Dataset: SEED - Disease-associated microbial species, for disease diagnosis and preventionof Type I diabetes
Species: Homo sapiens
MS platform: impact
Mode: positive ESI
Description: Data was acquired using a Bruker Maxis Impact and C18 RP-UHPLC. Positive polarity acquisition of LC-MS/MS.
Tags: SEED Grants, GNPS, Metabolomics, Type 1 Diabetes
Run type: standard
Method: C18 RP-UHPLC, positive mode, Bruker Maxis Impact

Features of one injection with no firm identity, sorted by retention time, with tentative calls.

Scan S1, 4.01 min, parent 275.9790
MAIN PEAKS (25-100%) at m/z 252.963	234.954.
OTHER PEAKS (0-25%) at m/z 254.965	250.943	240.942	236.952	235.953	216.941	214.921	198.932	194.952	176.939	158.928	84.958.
Likely inorganic or metal-containing ion. (p = 0.80)

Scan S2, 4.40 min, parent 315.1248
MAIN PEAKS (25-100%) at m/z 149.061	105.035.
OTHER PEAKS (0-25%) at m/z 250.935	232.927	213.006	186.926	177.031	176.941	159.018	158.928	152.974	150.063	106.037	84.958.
Tentatively Diethylene glycol dibenzoate, O=C(OCCOCCOC(=O)c1ccccc1)c1ccccc1 (C18H18O5, [M+H]+). This scan alone may not settle the call. (p = 0.64).
Peak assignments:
- 149.061: C9H9O2+
- 105.035: C7H5O+
Structure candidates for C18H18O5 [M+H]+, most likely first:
- Diethylene glycol dibenzoate, O=C(OCCOCCOC(=O)c1ccccc1)c1ccccc1 0.64
- none of these 0.36

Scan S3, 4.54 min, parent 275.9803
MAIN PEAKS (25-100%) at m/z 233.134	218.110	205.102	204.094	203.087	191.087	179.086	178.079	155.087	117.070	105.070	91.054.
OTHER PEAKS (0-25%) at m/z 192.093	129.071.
Likely inorganic or metal-containing ion. This scan alone may not settle the call. (p = 0.61)
